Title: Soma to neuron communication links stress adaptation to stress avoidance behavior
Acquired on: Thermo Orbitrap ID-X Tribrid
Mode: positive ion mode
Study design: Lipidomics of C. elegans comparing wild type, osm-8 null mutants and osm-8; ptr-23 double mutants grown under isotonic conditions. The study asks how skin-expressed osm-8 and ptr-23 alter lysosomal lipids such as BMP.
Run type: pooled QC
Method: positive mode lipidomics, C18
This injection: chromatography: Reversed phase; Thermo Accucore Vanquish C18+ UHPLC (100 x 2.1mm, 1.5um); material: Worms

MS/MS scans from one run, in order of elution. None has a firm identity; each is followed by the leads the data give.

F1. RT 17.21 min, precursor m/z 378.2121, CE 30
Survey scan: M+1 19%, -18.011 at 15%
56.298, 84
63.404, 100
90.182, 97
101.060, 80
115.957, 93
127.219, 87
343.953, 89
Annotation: The ion is C17H32NO8+. This scan alone may not settle the call. Some main peaks are unassigned, so the spectrum may be mixed.

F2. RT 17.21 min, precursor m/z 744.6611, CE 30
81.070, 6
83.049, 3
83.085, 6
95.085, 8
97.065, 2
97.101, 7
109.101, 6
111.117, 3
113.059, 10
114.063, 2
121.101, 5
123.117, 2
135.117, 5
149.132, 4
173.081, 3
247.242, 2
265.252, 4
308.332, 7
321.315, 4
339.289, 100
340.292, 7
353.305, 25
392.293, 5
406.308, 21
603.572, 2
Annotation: Small ions: 135.117 C10H15+, 121.101 C9H13+, 113.059 C6H9O2+, 109.101 C8H13+, 97.101 C7H13+, 95.085 C7H11+, 83.085 C6H11+, 81.070 C6H9+. Ranked ion formulas (unconfirmed): C46H86N3O4+, score 0.09. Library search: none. The spectrum may be mixed.

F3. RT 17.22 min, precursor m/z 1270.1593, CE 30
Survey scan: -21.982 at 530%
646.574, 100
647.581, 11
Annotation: The ion is C78H154N2NaO8+. This ion alone may not settle the call. Some main peaks are unassigned, so the spectrum may be mixed.

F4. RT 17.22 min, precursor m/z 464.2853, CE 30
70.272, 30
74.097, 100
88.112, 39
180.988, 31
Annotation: Ion formula probably C22H42NO9+. This ion alone may not settle the call. The spectrum may be mixed.
Peak assignments: m/z 74.097 C4H12N+; m/z 88.112 C5H14N+

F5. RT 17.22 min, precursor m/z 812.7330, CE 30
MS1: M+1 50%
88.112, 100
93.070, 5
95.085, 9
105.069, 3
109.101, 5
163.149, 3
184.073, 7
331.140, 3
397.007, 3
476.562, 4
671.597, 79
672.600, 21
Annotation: Small ions: 109.101 C8H13+, 95.085 C7H11+, 88.112 C5H14N+. No confident formula. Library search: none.

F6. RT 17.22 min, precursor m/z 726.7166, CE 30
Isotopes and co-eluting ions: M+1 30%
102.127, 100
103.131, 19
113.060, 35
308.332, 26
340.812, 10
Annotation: Small ions: 113.060 C6H9O2+, 102.127 C6H16N+. No confident formula. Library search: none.

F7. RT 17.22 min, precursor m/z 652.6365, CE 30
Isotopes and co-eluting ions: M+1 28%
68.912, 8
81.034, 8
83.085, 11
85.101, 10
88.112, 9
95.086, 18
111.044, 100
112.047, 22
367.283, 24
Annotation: Small ions: 111.044 C6H7O2+, 95.086 C7H11+, 88.112 C5H14N+, 85.101 C6H13+, 83.085 C6H11+, 81.034 C5H5O+. No confident formula. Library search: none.

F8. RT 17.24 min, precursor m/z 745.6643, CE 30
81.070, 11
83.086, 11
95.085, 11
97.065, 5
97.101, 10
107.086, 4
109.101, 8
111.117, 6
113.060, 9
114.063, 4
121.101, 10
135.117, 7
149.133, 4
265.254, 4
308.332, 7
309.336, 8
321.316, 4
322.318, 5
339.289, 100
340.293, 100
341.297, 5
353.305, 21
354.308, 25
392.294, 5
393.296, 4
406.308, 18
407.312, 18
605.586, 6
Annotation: Small ions: 135.117 C10H15+, 121.101 C9H13+, 113.060 C6H9O2+, 111.117 C8H15+, 109.101 C8H13+, 97.101 C7H13+, 97.065 C6H9O+, 95.085 C7H11+, 83.086 C6H11+, 81.070 C6H9+. No confident formula. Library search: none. The spectrum may be mixed.

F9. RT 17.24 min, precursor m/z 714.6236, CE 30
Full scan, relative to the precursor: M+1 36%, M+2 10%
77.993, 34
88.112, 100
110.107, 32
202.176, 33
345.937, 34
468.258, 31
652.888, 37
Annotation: Ion formula probably C42H84NO7+. This scan alone may not settle the call. Some main peaks are unassigned, so the spectrum may be mixed.

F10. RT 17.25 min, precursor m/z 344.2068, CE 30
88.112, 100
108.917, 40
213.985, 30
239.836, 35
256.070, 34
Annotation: Ion formula probably C17H30NO6+. This ion alone may not settle the call. Some main peaks are unassigned, so the spectrum may be mixed. The spectrum may be mixed.

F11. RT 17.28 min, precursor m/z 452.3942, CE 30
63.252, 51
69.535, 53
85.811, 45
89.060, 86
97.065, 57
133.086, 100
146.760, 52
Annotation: Ion formula probably C24H54NO6+. This scan alone may not settle the call. The spectrum may be mixed.
Peak assignments: m/z 97.065 C6H9O+
Structure candidates for C24H50O6 [M+NH4]+, most likely first: CCCCCCCCCCCCCCOCCOCCOCCOCCOCCO, p=0.17; something else, p=0.83

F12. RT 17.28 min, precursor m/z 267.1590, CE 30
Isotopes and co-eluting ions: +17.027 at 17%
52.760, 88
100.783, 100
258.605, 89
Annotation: The ion is C15H23O4+. This scan alone may not settle the call. Some main peaks are unassigned, so the spectrum may be mixed.

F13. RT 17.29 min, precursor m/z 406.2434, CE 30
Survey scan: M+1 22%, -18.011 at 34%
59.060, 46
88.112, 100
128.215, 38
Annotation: Ion formula probably C19H36NO8+. This scan alone may not settle the call.

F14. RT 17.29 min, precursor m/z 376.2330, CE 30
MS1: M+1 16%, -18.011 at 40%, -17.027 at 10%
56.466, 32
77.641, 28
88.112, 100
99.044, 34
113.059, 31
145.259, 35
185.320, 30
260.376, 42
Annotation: Ion formula probably C18H34NO7+. This scan alone may not settle the call. Some main peaks are unassigned, so the spectrum may be mixed.

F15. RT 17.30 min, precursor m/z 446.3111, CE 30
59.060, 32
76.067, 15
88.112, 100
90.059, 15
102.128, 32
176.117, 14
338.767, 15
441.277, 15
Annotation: Small ions: 102.128 C6H16N+, 88.112 C5H14N+, 59.060 C2H7N2+. No confident formula. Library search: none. The spectrum may be mixed.

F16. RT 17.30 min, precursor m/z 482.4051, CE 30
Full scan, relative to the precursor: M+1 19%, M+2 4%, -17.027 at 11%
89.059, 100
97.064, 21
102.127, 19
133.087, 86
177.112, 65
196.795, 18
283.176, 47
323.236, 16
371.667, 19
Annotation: Likely formula C25H52O7 ([M+NH4]+, ion C25H56NO7+). Class: Organooxygen compounds. This scan alone may not settle the call.
Peak assignments: m/z 97.064 C6H9O+
Structure candidates for C25H52O7 [M+NH4]+, most likely first: CCCCCCCCCCCCCOCCOCCOCCOCCOCCOCCO, p=0.30; CCCCCCCCCCCC(C)OCCOCCOCCOCCOCCOCCO (in silico), p=0.04; CC(C)CCCCCCCCCCOCCOCCOCCOCCOCCOCCO, p=0.03; something else, p=0.63

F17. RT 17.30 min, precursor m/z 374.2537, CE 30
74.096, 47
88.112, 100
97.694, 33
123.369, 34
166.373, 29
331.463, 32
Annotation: Ion formula probably C19H36NO6+. The spectrum may be mixed.
Peak assignments: m/z 74.096 C4H12N+; m/z 88.112 C5H14N+

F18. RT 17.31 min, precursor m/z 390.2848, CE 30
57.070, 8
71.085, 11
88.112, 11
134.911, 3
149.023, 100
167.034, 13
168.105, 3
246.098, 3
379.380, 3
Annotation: Ion formula probably C20H40NO6+. This ion alone may not settle the call. The spectrum may be mixed.
Peak assignments: m/z 57.070 C4H9+; m/z 71.085 C5H11+; m/z 88.112 C5H14N+; m/z 149.023 C8H5O3+; m/z 167.034 C8H7O4+

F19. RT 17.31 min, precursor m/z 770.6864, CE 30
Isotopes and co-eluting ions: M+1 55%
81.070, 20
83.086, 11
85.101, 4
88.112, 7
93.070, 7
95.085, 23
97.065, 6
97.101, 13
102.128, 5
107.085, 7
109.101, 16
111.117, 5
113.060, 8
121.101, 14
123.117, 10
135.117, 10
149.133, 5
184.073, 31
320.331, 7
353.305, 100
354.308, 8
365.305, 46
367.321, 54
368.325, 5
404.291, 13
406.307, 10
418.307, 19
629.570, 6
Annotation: Small ions: 135.117 C10H15+, 123.117 C9H15+, 121.101 C9H13+, 113.060 C6H9O2+, 109.101 C8H13+, 107.085 C8H11+, 97.101 C7H13+, 97.065 C6H9O+, 95.085 C7H11+, 93.070 C7H9+, 88.112 C5H14N+, 83.086 C6H11+, 81.070 C6H9+. No confident formula. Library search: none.
